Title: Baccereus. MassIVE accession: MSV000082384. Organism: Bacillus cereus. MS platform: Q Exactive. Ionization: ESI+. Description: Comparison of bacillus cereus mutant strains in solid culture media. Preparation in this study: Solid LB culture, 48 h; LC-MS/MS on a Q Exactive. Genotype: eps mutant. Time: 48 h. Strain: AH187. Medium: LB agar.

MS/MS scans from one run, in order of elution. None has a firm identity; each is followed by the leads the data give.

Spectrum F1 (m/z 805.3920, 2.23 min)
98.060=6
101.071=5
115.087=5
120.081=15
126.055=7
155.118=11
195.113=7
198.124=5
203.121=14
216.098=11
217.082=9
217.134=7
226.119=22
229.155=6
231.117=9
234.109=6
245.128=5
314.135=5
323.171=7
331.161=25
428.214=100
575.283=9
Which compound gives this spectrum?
C37H57N8O10S+; most likely C37H56N8O10S as [M+H]+. No structure assigned. Confidence 0.88.
Assigned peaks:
- m/z 314.135 C13H20N3O6+
- m/z 245.128 C14H17N2O2+
- m/z 234.109 C8H16N3O5+
- m/z 229.155 C11H21N2O3+
- m/z 226.119 C10H16N3O3+
- m/z 217.134 C13H17N2O+
- m/z 216.098 C8H14N3O4+
- m/z 203.121 C9H19N2OS+
- m/z 198.124 C9H16N3O2+
- m/z 155.118 C8H15N2O+
- m/z 126.055 C6H8NO2+
- m/z 120.081 C8H10N+
- m/z 115.087 C5H11N2O+
- m/z 101.071 C4H9N2O+
- m/z 98.060 C5H8NO+

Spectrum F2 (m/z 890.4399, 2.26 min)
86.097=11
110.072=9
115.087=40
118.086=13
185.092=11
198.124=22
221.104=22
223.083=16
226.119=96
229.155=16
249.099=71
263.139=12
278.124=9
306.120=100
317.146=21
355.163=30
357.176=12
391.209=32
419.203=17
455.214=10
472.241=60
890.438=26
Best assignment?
By mass alone: 118.086 C5H12NO2+, 115.087 C5H11N2O+, 110.072 C5H8N3+, 86.097 C5H12N+.

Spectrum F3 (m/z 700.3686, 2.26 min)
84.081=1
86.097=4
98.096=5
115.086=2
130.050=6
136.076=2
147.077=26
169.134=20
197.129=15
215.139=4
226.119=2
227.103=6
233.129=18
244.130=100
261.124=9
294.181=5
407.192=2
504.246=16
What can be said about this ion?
Ion formula probably C34H50N7O9+. This ion alone may not settle the call. Confidence 0.88.
Assigned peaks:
- m/z 504.246 C24H34N5O7+
- m/z 294.181 C15H24N3O3+
- m/z 261.124 C14H17N2O3+
- m/z 244.130 C10H18N3O4+
- m/z 233.129 C13H17N2O2+
- m/z 227.103 C10H15N2O4+
- m/z 197.129 C10H17N2O2+
- m/z 169.134 C9H17N2O+
- m/z 147.077 C5H11N2O3+
- m/z 130.050 C5H8NO3+
- m/z 98.096 C6H12N+

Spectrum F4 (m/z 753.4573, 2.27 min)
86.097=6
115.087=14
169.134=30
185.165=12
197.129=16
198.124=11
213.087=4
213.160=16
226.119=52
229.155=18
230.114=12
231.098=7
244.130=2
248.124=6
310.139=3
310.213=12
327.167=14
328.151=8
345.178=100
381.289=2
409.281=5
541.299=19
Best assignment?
By mass alone: 169.134 C9H17N2O+, 115.087 C5H11N2O+, 86.097 C5H12N+.

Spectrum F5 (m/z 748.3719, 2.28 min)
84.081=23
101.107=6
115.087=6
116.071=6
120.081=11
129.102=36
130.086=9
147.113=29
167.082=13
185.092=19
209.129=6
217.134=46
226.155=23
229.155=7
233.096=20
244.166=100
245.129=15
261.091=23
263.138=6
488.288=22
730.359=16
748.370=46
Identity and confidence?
[M+H]+ of C35H53N7O9S; probably CSCCC(NC(=O)C(N)CCC(=O)O)C(=O)N1CCCC1C(=O)NC(Cc1ccccc1)C(=O)N1CCCC1C(=O)NC(CCCCN)C(=O)O or a near isomer. Confidence 0.78.
Assigned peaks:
- m/z 748.370 C35H54N7O9S+ precursor
- m/z 730.359 C35H52N7O8S+ (H2O lost)
- m/z 245.129 C14H17N2O2+
- m/z 244.166 C11H22N3O3+
- m/z 229.155 C11H21N2O3+
- m/z 226.155 C11H20N3O2+
- m/z 217.134 C13H17N2O+
- m/z 209.129 C11H17N2O2+
- m/z 185.092 C8H13N2O3+
- m/z 167.082 C8H11N2O2+
- m/z 147.113 C6H15N2O2+
- m/z 130.086 C6H12NO2+
- m/z 129.102 C6H13N2O+
- m/z 120.081 C8H10N+
- m/z 116.071 C5H10NO2+
- m/z 115.087 C5H11N2O+
- m/z 101.107 C5H13N2+
- m/z 84.081 C5H10N+
Possible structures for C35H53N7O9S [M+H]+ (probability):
- CSCCC(NC(=O)C(N)CCC(=O)O)C(=O)N1CCCC1C(=O)NC(Cc1ccccc1)C(=O)N1CCCC1C(=O)NC(CCCCN)C(=O)O (78%)
- something else (22%)

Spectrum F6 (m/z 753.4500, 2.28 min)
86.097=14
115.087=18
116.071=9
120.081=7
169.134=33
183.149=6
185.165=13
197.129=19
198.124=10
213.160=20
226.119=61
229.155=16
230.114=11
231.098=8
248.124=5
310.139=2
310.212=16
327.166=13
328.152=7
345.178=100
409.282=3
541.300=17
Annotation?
C35H61N8O10+; most likely C35H60N8O10 as [M+H]+. No structure assigned. Confidence 0.79.
Assigned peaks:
- m/z 310.212 C16H28N3O3+
- m/z 248.124 C9H18N3O5+
- m/z 230.114 C9H16N3O4+
- m/z 229.155 C11H21N2O3+
- m/z 226.119 C10H16N3O3+
- m/z 213.160 C11H21N2O2+
- m/z 198.124 C9H16N3O2+
- m/z 197.129 C10H17N2O2+
- m/z 185.165 C10H21N2O+
- m/z 183.149 C10H19N2O+
- m/z 169.134 C9H17N2O+
- m/z 120.081 C8H10N+
- m/z 116.071 C5H10NO2+
- m/z 115.087 C5H11N2O+
- m/z 86.097 C5H12N+
Possible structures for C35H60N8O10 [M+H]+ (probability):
- CC(C)CC(NC(=O)C(N)C(C)C)C(=O)N1CCCC1C(=O)NC(C(=O)N1CCCC1C(=O)NC(CCC(N)=O)C(=O)NC(C(=O)O)C(C)O)C(C)C (in silico) (6%)
- CCC(C)C(NC(=O)C(N)C(C)C)C(=O)N1CCCC1C(=O)NC(C(=O)N1CCCC1C(=O)NC(CCC(N)=O)C(=O)NC(C(=O)O)C(C)O)C(C)C (in silico) (4%)
- something else (90%)

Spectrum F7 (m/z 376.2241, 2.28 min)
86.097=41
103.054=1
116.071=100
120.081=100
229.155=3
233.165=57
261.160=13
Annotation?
Tentatively Leu-Phe-Pro, CC(C)CC(N)C(=O)NC(Cc1ccccc1)C(=O)N1CCCC1C(=O)O or a related isomer (C20H29N3O4, [M+H]+). Class: Carboxylic acids and derivatives. Confidence 0.52.
Assigned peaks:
- m/z 261.160 C15H21N2O2+
- m/z 233.165 C14H21N2O+
- m/z 120.081 C8H10N+
- m/z 116.071 C5H10NO2+
- m/z 86.097 C5H12N+
Possible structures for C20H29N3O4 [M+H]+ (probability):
- Leu-Phe-Pro, CC(C)CC(N)C(=O)NC(Cc1ccccc1)C(=O)N1CCCC1C(=O)O (25%)
- Ile-Phe-Pro, CCC(C)C(N)C(=O)NC(Cc1ccccc1)C(=O)N1CCCC1C(=O)O (9%)
- Phe-Leu-Pro, CC(C)CC(NC(=O)C(N)Cc1ccccc1)C(=O)N1CCCC1C(=O)O (4%)
- Phe-Ile-Pro, CCC(C)C(NC(=O)C(N)Cc1ccccc1)C(=O)N1CCCC1C(=O)O (4%)
- something else (58%)

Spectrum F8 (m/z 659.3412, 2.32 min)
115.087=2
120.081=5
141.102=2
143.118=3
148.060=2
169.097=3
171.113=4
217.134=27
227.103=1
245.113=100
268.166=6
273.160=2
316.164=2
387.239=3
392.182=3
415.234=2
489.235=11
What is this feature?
[M+H]+ of C32H46N6O9; probably CC(NC(=O)C(N)C(C)C)C(=O)N1CCCC1C(=O)NC(Cc1ccccc1)C(=O)N1CCCC1C(=O)NC(CCC(=O)O)C(=O)O or a near isomer. Confidence 0.79.
Assigned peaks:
- m/z 489.235 C24H33N4O7+
- m/z 268.166 C13H22N3O3+
- m/z 245.113 C10H17N2O5+
- m/z 217.134 C13H17N2O+
- m/z 120.081 C8H10N+
Possible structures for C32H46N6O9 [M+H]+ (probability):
- CC(NC(=O)C(N)C(C)C)C(=O)N1CCCC1C(=O)NC(Cc1ccccc1)C(=O)N1CCCC1C(=O)NC(CCC(=O)O)C(=O)O (79%)
- something else (21%)

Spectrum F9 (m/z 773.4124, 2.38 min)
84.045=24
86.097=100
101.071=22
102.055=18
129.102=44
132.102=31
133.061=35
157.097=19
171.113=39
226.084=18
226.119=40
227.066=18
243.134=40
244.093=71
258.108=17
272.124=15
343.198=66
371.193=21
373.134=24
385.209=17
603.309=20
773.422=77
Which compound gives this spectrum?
By mass alone: 171.113 C8H15N2O2+, 157.097 C7H13N2O2+, 132.102 C6H14NO2+, 129.102 C6H13N2O+, 102.055 C4H8NO2+, 101.071 C4H9N2O+, 86.097 C5H12N+, 84.045 C4H6NO+. Commonly read as 86.097 (leucine or isoleucine immonium), 84.045 (glutamate or glutamine fragment), though other structures fit.

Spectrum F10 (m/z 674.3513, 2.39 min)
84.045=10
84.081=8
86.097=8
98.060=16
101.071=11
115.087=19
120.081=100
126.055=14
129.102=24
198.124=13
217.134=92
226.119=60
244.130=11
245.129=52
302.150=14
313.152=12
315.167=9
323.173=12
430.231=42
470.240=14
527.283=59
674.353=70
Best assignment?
[M+H]+ of C32H47N7O9; probably CC(C)C(NC(=O)C(CO)NC(=O)C(CCC(N)=O)NC(=O)C1CCCN1C(=O)C1CCCN1C(=O)C(N)Cc1ccccc1)C(=O)O or a near isomer. Confidence 0.74.
Assigned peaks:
- m/z 674.353 C32H48N7O9+ precursor
- m/z 527.283 C23H39N6O8+
- m/z 430.231 C18H32N5O7+
- m/z 313.152 C13H21N4O5+
- m/z 302.150 C16H20N3O3+
- m/z 245.129 C14H17N2O2+
- m/z 244.130 C10H18N3O4+
- m/z 226.119 C10H16N3O3+
- m/z 217.134 C13H17N2O+
- m/z 198.124 C9H16N3O2+
- m/z 129.102 C6H13N2O+
- m/z 126.055 C6H8NO2+
- m/z 120.081 C8H10N+
- m/z 115.087 C5H11N2O+
- m/z 101.071 C4H9N2O+
- m/z 98.060 C5H8NO+
- m/z 86.097 C5H12N+
- m/z 84.081 C5H10N+
- m/z 84.045 C4H6NO+
Possible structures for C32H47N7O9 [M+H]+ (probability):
- CC(C)C(NC(=O)C(CO)NC(=O)C(CCC(N)=O)NC(=O)C1CCCN1C(=O)C1CCCN1C(=O)C(N)Cc1ccccc1)C(=O)O (74%)
- something else (26%)

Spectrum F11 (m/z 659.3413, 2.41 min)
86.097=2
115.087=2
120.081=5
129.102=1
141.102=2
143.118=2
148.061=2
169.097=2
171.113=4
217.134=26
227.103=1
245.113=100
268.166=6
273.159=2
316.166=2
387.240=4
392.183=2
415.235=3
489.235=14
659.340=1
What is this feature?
[M+H]+ of C32H46N6O9; probably CC(NC(=O)C(N)C(C)C)C(=O)N1CCCC1C(=O)NC(Cc1ccccc1)C(=O)N1CCCC1C(=O)NC(CCC(=O)O)C(=O)O or a near isomer. Class: Carboxylic acids and derivatives. Confidence 0.79.
Assigned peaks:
- m/z 659.340 C32H47N6O9+ precursor
- m/z 489.235 C24H33N4O7+
- m/z 268.166 C13H22N3O3+
- m/z 245.113 C10H17N2O5+
- m/z 217.134 C13H17N2O+
- m/z 171.113 C8H15N2O2+
- m/z 120.081 C8H10N+
Possible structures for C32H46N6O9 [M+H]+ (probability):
- CC(NC(=O)C(N)C(C)C)C(=O)N1CCCC1C(=O)NC(Cc1ccccc1)C(=O)N1CCCC1C(=O)NC(CCC(=O)O)C(=O)O (79%)
- something else (21%)

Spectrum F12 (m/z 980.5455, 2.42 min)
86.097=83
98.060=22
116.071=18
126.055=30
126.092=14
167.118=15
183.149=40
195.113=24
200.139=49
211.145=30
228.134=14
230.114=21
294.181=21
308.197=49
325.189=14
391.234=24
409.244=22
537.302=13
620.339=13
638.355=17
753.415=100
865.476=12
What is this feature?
By mass alone: 167.118 C9H15N2O+, 126.092 C7H12NO+, 126.055 C6H8NO2+, 116.071 C5H10NO2+, 98.060 C5H8NO+, 86.097 C5H12N+. Commonly read as 86.097 (leucine or isoleucine immonium), though other structures fit.

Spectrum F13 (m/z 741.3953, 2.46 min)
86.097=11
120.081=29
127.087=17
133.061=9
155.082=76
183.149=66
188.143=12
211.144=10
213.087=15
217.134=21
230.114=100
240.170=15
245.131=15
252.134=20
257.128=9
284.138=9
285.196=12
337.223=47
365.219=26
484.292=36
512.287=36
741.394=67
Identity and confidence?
C36H53N8O9+; most likely C36H52N8O9 as [M+H]+. No structure assigned. Confidence 0.85.
Assigned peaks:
- m/z 741.394 C36H53N8O9+ precursor
- m/z 285.196 C18H25N2O+
- m/z 257.128 C15H17N2O2+
- m/z 252.134 C12H18N3O3+
- m/z 240.170 C12H22N3O2+
- m/z 230.114 C9H16N3O4+
- m/z 217.134 C13H17N2O+
- m/z 213.087 C9H13N2O4+
- m/z 211.144 C11H19N2O2+
- m/z 188.143 C13H18N+
- m/z 183.149 C10H19N2O+
- m/z 155.082 C7H11N2O2+
- m/z 133.061 C4H9N2O3+
- m/z 127.087 C6H11N2O+
- m/z 120.081 C8H10N+
- m/z 86.097 C5H12N+
Possible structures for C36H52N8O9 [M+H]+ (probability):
- CCC(C)C(NC(=O)C1CCCN1C(=O)CNC(=O)C1CCCN1C(=O)C(N)Cc1ccccc1)C(=O)N1CCCC1C(=O)NC(CC(N)=O)C(=O)O (47%)
- something else (53%)

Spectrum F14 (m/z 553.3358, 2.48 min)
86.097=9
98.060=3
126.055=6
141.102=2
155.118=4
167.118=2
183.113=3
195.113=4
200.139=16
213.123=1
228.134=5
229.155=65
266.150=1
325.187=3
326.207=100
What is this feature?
Tentatively CCC(C)C(NC(=O)C(N)CC(N)=O)C(=O)N1CCCC1C(=O)N1CCCC1C(=O)NC(CC(C)C)C(=O)O or a related isomer (C26H44N6O7, [M+H]+). Class: Polypeptides. Confidence 0.53.
Assigned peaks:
- m/z 326.207 C16H28N3O4+
- m/z 229.155 C11H21N2O3+
- m/z 228.134 C10H18N3O3+
- m/z 200.139 C9H18N3O2+
- m/z 126.055 C6H8NO2+
- m/z 86.097 C5H12N+
Possible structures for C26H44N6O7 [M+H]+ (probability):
- CCC(C)C(NC(=O)C(N)CC(N)=O)C(=O)N1CCCC1C(=O)N1CCCC1C(=O)NC(CC(C)C)C(=O)O (30%)
- CCC(C)C(NC(=O)C1CCCN1C(=O)C1CCCN1C(=O)C(NC(=O)C(N)CC(N)=O)C(C)CC)C(=O)O (in silico) (10%)
- something else (60%)

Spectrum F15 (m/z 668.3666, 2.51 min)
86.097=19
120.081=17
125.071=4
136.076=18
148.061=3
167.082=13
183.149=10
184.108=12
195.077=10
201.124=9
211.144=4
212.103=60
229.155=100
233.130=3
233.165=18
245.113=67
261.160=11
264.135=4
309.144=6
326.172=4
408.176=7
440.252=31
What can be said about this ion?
By mass alone: 167.082 C8H11N2O2+, 136.076 C8H10NO+, 120.081 C8H10N+, 86.097 C5H12N+. Commonly read as 136.076 (tyrosine immonium), 120.081 (phenylalanine immonium), 86.097 (leucine or isoleucine immonium), though other structures fit.

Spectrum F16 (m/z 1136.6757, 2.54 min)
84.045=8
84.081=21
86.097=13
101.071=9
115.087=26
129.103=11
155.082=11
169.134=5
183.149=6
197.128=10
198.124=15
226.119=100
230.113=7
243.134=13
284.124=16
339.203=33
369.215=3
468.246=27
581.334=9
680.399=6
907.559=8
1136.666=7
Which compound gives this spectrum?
By mass alone: 169.134 C9H17N2O+, 155.082 C7H11N2O2+, 129.103 C6H13N2O+, 115.087 C5H11N2O+, 101.071 C4H9N2O+, 86.097 C5H12N+, 84.081 C5H10N+, 84.045 C4H6NO+. Commonly read as 84.081 (lysine or pipecolate immonium), though other structures fit.

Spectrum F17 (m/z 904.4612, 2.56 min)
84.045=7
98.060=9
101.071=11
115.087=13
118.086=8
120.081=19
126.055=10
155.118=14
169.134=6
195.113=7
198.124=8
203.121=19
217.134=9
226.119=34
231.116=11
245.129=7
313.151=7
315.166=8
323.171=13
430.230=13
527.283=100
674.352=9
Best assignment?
C42H66N9O11S+; most likely C42H65N9O11S as [M+H]+. No structure assigned. Confidence 0.75.
Assigned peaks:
- m/z 217.134 C13H17N2O+
- m/z 203.121 C9H19N2OS+
- m/z 169.134 C9H17N2O+
- m/z 155.118 C8H15N2O+
- m/z 126.055 C6H8NO2+
- m/z 120.081 C8H10N+
- m/z 118.086 C5H12NO2+
- m/z 115.087 C5H11N2O+
- m/z 101.071 C4H9N2O+
- m/z 98.060 C5H8NO+
- m/z 84.045 C4H6NO+
Possible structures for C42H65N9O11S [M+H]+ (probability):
- CSCCC(NC(=O)C(N)C(C)C)C(=O)NC(Cc1ccccc1)C(=O)N1CCCC1C(=O)N1CCCC1C(=O)NC(CCC(N)=O)C(=O)NC(CO)C(=O)NC(C(=O)O)C(C)C (in silico) (10%)
- CSCCC(N)C(=O)NC(C(=O)NC(Cc1ccccc1)C(=O)N1CCCC1C(=O)N1CCCC1C(=O)NC(CCC(N)=O)C(=O)NC(CO)C(=O)NC(C(=O)O)C(C)C)C(C)C (in silico) (3%)
- something else (87%)

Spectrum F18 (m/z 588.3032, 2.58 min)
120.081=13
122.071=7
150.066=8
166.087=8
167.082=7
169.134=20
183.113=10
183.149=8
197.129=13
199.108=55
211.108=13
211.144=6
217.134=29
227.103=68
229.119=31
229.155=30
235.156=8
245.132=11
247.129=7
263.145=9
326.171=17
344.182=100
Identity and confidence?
C29H42N5O8+; most likely C29H41N5O8 as [M+H]+. No structure assigned. Confidence 0.78.
Assigned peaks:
- m/z 344.182 C15H26N3O6+
- m/z 326.171 C15H24N3O5+
- m/z 247.129 C10H19N2O5+
- m/z 245.132 C19H17+
- m/z 235.156 C12H19N4O+
- m/z 229.155 C11H21N2O3+
- m/z 229.119 C10H17N2O4+
- m/z 227.103 C10H15N2O4+
- m/z 217.134 C13H17N2O+
- m/z 211.144 C11H19N2O2+
- m/z 211.108 C10H15N2O3+
- m/z 199.108 C9H15N2O3+
- m/z 197.129 C10H17N2O2+
- m/z 183.149 C10H19N2O+
- m/z 183.113 C9H15N2O2+
- m/z 169.134 C9H17N2O+
- m/z 167.082 C8H11N2O2+
- m/z 166.087 C9H12NO2+
- m/z 150.066 C7H8N3O+
- m/z 122.071 C6H8N3+
- m/z 120.081 C8H10N+
Possible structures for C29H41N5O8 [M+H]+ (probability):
- CC(C)C(NC(=O)C(CCC(=O)O)NC(=O)C1CCCN1C(=O)C(Cc1ccccc1)NC(=O)C1CCCN1)C(=O)O (in silico) (22%)
- something else (78%)

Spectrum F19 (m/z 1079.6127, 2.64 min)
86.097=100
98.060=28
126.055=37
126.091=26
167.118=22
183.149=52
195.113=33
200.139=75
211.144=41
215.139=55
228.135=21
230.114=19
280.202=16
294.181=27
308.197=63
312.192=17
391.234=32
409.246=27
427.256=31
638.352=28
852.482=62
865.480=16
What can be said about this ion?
Tentatively CCC(C)C(NC(=O)C(N)CC(N)=O)C(=O)N1CCCC1C(=O)N1CCCC1C(=O)NC(CC(C)C)C(=O)NC(C(=O)NC(CCC(N)=O)C(=O)NC(C(=O)N1CCCC1C(=O)NC(C(=O)O)C(C)C)C(C)O)C(C)O or a related isomer (C49H82N12O15, [M+H]+). Confidence 0.51.
Assigned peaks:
- m/z 308.197 C16H26N3O3+
- m/z 294.181 C15H24N3O3+
- m/z 280.202 C15H26N3O2+
- m/z 228.135 C10H18N3O3+
- m/z 215.139 C10H19N2O3+
- m/z 211.144 C11H19N2O2+
- m/z 200.139 C9H18N3O2+
- m/z 195.113 C10H15N2O2+
- m/z 183.149 C10H19N2O+
- m/z 167.118 C9H15N2O+
- m/z 126.091 C7H12NO+
- m/z 126.055 C6H8NO2+
- m/z 98.060 C5H8NO+
- m/z 86.097 C5H12N+
Possible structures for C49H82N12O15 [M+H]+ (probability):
- CCC(C)C(NC(=O)C(N)CC(N)=O)C(=O)N1CCCC1C(=O)N1CCCC1C(=O)NC(CC(C)C)C(=O)NC(C(=O)NC(CCC(N)=O)C(=O)NC(C(=O)N1CCCC1C(=O)NC(C(=O)O)C(C)C)C(C)O)C(C)O (29%)
- something else (71%)

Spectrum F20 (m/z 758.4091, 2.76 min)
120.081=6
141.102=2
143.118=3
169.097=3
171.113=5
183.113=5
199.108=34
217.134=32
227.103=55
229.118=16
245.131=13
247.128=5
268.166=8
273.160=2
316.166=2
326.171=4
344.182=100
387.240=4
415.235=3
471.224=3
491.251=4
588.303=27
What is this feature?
C37H56N7O10+; most likely C37H55N7O10 as [M+H]+. No structure assigned. Class: Carboxylic acids and derivatives. Confidence 0.85.
Assigned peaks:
- m/z 588.303 C29H42N5O8+
- m/z 387.240 C21H31N4O3+
- m/z 326.171 C15H24N3O5+
- m/z 268.166 C13H22N3O3+
- m/z 247.128 C10H19N2O5+
- m/z 229.118 C10H17N2O4+
- m/z 227.103 C10H15N2O4+
- m/z 217.134 C13H17N2O+
- m/z 199.108 C9H15N2O3+
- m/z 183.113 C9H15N2O2+
- m/z 171.113 C8H15N2O2+
- m/z 120.081 C8H10N+
Possible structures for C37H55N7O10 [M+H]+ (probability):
- CC(NC(=O)C(N)C(C)C)C(=O)N1CCCC1C(=O)NC(Cc1ccccc1)C(=O)N1CCCC1C(=O)NC(CCC(=O)O)C(=O)NC(C(=O)O)C(C)C (in silico) (22%)
- something else (78%)

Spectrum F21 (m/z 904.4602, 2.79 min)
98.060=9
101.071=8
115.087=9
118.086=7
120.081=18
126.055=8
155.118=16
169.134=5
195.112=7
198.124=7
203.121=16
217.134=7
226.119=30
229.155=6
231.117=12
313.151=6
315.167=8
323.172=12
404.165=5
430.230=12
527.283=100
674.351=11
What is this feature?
C42H66N9O11S+; most likely C42H65N9O11S as [M+H]+. No structure assigned. Confidence 0.75.
Assigned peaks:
- m/z 229.155 C11H21N2O3+
- m/z 217.134 C13H17N2O+
- m/z 203.121 C9H19N2OS+
- m/z 195.112 C10H15N2O2+
- m/z 169.134 C9H17N2O+
- m/z 155.118 C8H15N2O+
- m/z 126.055 C6H8NO2+
- m/z 120.081 C8H10N+
- m/z 118.086 C5H12NO2+
- m/z 115.087 C5H11N2O+
- m/z 101.071 C4H9N2O+
- m/z 98.060 C5H8NO+
Possible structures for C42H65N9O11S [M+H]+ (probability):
- CSCCC(NC(=O)C(N)C(C)C)C(=O)NC(Cc1ccccc1)C(=O)N1CCCC1C(=O)N1CCCC1C(=O)NC(CCC(N)=O)C(=O)NC(CO)C(=O)NC(C(=O)O)C(C)C (in silico) (10%)
- CSCCC(N)C(=O)NC(C(=O)NC(Cc1ccccc1)C(=O)N1CCCC1C(=O)N1CCCC1C(=O)NC(CCC(N)=O)C(=O)NC(CO)C(=O)NC(C(=O)O)C(C)C)C(C)C (in silico) (3%)
- something else (87%)

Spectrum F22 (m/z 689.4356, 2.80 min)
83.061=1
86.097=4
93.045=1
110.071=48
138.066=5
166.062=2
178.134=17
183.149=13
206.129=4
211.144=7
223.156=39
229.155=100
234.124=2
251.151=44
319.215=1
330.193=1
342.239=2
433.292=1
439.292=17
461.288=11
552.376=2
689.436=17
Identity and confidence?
Tentatively CC(C)CC(NC(=O)C1CCCN1C(=O)C(CC(C)C)NC(=O)C1CCCN1C(=O)C(CC(C)C)NC(=O)C(N)Cc1cnc[nH]1)C(=O)O or a related isomer (C34H56N8O7, [M+H]+). Confidence 0.51.
Assigned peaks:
- m/z 689.436 C34H57N8O7+ precursor
- m/z 461.288 C23H37N6O4+
- m/z 251.151 C12H19N4O2+
- m/z 229.155 C11H21N2O3+
- m/z 223.156 C11H19N4O+
- m/z 211.144 C11H19N2O2+
- m/z 206.129 C11H16N3O+
- m/z 183.149 C10H19N2O+
- m/z 178.134 C10H16N3+
- m/z 138.066 C6H8N3O+
- m/z 110.071 C5H8N3+
- m/z 86.097 C5H12N+
Possible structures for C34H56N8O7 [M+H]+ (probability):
- CC(C)CC(NC(=O)C1CCCN1C(=O)C(CC(C)C)NC(=O)C1CCCN1C(=O)C(CC(C)C)NC(=O)C(N)Cc1cnc[nH]1)C(=O)O (31%)
- CC(C)CC(N)C(=O)NC(Cc1cnc[nH]1)C(=O)NC(CC(C)C)C(=O)N1CCCC1C(=O)NC(CC(C)C)C(=O)N1CCCC1C(=O)O (4%)
- something else (65%)
